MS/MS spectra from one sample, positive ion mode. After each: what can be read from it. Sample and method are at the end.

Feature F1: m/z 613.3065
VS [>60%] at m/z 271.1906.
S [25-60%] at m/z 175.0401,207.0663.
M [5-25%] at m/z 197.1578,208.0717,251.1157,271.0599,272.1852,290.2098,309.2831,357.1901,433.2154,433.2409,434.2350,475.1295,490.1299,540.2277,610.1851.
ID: Ion formula probably C27H49O15+. Confidence 0.58. tR 3.1 min.
Possible structures for C27H48O15 [M+H]+ (probability): CC(C)(O)C1CCC2(CO)C(O)CCC(C)(O)C2C1OC1OC(COC2OC(CO)C(O)C(O)C2O)C(O)C(O)C1O: 10%; something else: 90%

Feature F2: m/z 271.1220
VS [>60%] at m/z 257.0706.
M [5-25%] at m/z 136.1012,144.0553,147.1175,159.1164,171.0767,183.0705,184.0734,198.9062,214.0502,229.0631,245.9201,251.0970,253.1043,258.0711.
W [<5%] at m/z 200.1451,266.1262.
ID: Fragments with one fitting formula: 147.1175 C11H15+. No formula scored well. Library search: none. tR 4.4 min.

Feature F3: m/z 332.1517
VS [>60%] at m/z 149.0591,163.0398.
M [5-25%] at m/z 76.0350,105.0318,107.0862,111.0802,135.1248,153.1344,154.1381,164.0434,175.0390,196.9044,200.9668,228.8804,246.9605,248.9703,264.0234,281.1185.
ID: Ion formula probably C18H22NO5+. This scan alone may not settle the call. tR 4.7 min.

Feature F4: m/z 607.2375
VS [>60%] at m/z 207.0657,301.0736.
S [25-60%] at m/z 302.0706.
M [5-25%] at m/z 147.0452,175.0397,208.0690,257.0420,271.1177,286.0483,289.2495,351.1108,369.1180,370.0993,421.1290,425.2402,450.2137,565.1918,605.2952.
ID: Neutral losses: C3H6 to 565.1918. Likely formula C30H38O13 ([M+H]+, ion C30H39O13+). This scan alone may not settle the call. Confidence 0.70. tR 3.4 min.

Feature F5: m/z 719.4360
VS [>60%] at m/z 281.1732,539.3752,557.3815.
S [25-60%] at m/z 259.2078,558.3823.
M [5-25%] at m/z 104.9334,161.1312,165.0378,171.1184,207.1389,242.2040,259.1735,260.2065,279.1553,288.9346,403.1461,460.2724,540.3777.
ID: Neutral losses: C6H10O5 to 557.3815, C6H12O6 to 539.3752. Fragments with one fitting formula: 171.1184 C13H15+. No formula scored well. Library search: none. tR 7.8 min.

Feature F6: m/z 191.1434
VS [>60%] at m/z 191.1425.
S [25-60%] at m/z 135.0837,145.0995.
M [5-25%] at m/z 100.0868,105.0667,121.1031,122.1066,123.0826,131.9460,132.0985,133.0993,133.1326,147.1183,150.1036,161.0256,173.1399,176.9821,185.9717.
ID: Likely formula C13H18O ([M+H]+, ion C13H19O+). Some main peaks are unassigned, so the spectrum may be mixed. tR 3.5 min.

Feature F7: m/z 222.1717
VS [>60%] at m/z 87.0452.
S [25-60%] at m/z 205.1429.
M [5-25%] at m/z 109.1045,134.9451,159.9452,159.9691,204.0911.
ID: Fragments: 205.1429 C10H21O4+, 87.0452 C4H7O2+. Ion formula probably C10H24NO4+. Confidence 0.53. tR 4.0 min.

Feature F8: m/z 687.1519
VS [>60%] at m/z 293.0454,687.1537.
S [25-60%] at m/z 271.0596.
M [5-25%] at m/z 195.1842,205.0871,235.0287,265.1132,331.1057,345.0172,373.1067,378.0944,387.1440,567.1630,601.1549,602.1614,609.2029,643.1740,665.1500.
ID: Neutral losses: C3H2O3 to 601.1549. Ion formula probably C30H32NaO17+. Confidence 0.58. tR 3.2 min.

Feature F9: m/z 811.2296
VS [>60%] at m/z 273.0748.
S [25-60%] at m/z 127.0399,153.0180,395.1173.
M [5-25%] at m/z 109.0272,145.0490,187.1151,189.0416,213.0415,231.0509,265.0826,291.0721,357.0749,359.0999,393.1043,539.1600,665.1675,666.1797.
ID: Fragments: 395.1173 C15H23O12+, 393.1043 C15H21O12+, 231.0509 C9H11O7+, 213.0415 C9H9O6+, 153.0180 C7H5O4+, 127.0399 C6H7O3+. Likely formula C36H42O21 ([M+H]+, ion C36H43O21+). Confidence 0.79. tR 3.4 min.

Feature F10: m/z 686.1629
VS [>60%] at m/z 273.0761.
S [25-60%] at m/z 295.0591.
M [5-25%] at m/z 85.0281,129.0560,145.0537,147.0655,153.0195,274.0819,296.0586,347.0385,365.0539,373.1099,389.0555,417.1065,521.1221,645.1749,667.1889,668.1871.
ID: Fragments with one fitting formula: 129.0560 C6H9O3+, 85.0281 C4H5O2+. Tentative formulas, best first: C25H36NO19S+ 0.13. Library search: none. tR 3.1 min.

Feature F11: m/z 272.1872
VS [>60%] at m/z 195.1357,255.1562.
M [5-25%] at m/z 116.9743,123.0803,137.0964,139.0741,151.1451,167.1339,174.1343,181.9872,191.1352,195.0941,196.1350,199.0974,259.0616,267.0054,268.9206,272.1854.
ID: Ion formula probably C14H26NO4+. This scan alone may not settle the call. Some main peaks are unassigned, so the spectrum may be mixed. tR 4.9 min.

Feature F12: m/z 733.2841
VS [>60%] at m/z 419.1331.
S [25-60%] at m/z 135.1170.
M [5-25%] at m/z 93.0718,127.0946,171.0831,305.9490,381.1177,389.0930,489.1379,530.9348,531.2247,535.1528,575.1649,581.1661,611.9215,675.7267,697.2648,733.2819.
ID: Neutral losses: 2 H2O to 697.2648. Fragments with one fitting formula: 135.1170 C10H15+. No formula scored well. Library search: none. tR 6.5 min.

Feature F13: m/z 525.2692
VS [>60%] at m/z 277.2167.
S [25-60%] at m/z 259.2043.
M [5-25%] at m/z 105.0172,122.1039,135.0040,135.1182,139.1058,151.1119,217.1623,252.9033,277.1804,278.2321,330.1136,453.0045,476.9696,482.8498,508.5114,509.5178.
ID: Fragments with one fitting formula: 135.1182 C10H15+. No formula scored well. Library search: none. tR 4.8 min.

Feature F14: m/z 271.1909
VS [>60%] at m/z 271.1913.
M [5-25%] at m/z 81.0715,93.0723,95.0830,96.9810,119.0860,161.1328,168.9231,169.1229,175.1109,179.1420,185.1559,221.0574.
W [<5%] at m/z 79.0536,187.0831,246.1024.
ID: Ion formula probably C15H27O4+. This spectrum alone may not be enough to confirm it. tR 3.9 min.

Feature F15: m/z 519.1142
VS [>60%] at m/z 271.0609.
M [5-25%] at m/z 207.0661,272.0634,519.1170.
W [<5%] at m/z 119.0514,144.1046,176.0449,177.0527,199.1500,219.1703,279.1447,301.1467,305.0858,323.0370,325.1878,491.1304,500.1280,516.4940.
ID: Ion formula probably C24H23O13+. Confidence 0.86. tR 3.2 min.
Possible structures (probability): Pelargonidin 3-O-(6-O-malonyl-glucoside), O=C(O)CC(=O)OCC1OC(Oc2cc3c(O)cc(O)cc3[o+]c2-c2ccc(O)cc2)C(O)C(O)C1O as [M]+: 15%; Malonylgenistin, O=C(O)CC(=O)OCC1OC(Oc2cc(O)c3c(=O)c(-c4ccc(O)cc4)coc3c2)C(O)C(O)C1O as [M+H]+: 4%; O=C(O)CC(=O)OCC1OC(Oc2cc(O)c3c(=O)cc(-c4ccc(O)cc4)oc3c2)C(O)C(O)C1O as [M+H]+: 4%; something else: 77%

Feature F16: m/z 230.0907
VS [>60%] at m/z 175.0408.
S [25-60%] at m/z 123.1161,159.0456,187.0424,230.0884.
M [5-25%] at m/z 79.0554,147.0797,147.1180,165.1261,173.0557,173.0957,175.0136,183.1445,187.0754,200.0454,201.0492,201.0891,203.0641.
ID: Fragments with one fitting formula: 173.0557 C6H9N2O4+, 79.0554 C6H7+. No formula scored well. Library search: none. tR 4.3 min.

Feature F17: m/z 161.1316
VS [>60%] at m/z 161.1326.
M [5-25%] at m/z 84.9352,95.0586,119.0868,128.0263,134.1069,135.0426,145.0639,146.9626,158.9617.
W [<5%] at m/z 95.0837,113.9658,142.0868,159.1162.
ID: Ion formula probably C12H17+. This scan alone may not settle the call. tR 4.4 min.

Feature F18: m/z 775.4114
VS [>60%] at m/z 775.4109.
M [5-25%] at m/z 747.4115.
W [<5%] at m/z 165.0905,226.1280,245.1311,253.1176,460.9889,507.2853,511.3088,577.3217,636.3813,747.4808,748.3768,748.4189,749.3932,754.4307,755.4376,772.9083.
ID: Ion formula C38H56N8NaO8+; adduct and structure open. Another ion of the same compound would help confirm this. tR 4.6 min.

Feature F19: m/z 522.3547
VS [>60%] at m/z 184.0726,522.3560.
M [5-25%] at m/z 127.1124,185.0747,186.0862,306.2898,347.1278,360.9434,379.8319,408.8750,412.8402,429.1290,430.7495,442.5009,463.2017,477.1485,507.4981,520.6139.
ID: Ion formula probably C26H53NO7P+. tR 7.4 min.

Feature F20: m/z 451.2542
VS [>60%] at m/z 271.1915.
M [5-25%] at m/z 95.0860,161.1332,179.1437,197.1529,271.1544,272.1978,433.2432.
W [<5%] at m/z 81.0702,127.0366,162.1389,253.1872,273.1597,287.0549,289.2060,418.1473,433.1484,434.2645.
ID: Neutral losses: H2O to 433.2432, C6H12O6 to 271.1915. Ion formula probably C21H39O10+. Confidence 0.60. tR 3.4 min.

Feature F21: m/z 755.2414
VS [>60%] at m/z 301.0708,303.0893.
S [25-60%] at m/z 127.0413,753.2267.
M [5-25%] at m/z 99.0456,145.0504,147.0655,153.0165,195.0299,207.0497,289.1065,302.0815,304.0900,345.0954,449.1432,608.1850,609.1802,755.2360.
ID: [M+H]+ of C34H42O19; a weak lead is Brutieridin, COc1ccc(C2CC(=O)c3c(O)cc(OC4OC(COC(=O)CC(C)(O)CC(=O)O)C(O)C(O)C4OC4OC(C)C(O)C(O)C4O)cc3O2)cc1O or something close to it. Confidence 0.51. tR 3.3 min.
Possible structures for C34H42O19 [M+H]+ (probability): Brutieridin, COc1ccc(C2CC(=O)c3c(O)cc(OC4OC(COC(=O)CC(C)(O)CC(=O)O)C(O)C(O)C4OC4OC(C)C(O)C(O)C4O)cc3O2)cc1O: 8%; COc1cc(C2CC(=O)c3c(O)cc(OC4OC(COC(=O)CC(C)(O)CC(=O)O)C(O)C(O)C4OC4OC(C)C(O)C(O)C4O)cc3O2)ccc1O: 8%; something else: 84%

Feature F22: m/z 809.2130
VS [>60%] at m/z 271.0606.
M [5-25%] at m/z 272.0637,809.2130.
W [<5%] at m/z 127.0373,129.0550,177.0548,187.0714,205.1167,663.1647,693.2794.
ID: Ion formula probably C36H41O21+. Confidence 0.75. tR 3.5 min.

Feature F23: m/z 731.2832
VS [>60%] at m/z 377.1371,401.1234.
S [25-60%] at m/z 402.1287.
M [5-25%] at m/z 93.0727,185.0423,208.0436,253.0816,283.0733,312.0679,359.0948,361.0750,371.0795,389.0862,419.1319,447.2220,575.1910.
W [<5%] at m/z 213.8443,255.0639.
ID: Ion formula probably C42H44NaO10+. This scan alone may not settle the call. Confidence 0.85. tR 6.7 min.

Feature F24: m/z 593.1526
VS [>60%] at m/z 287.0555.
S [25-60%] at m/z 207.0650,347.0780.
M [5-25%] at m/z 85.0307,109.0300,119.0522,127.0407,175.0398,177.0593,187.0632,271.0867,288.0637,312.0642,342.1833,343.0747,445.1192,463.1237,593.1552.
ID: Ion formula probably C27H29O15+. Likely class: Flavonoids. Confidence 0.87. tR 3.0 min.

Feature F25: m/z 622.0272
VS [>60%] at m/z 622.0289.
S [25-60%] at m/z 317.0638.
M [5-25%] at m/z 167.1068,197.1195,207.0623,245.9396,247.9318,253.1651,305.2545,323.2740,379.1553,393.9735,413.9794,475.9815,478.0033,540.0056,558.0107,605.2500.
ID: Neutral losses: CH2O2 + H2O to 558.0107. No formula scored well. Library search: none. tR 3.1 min.

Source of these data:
Organism: Citrus sinensis
Instrument: maXis 4G
Preparation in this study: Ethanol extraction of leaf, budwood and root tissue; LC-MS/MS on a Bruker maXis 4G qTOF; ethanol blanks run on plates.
Run details: extract: ethanol; setting: orchard grove; material: Leaf; genotype: rootstock 897 (Cleo x Flying Dragon Trifoliate); strain: Ruby Red scion; health: Non-Survivor; disease rating: 1
Data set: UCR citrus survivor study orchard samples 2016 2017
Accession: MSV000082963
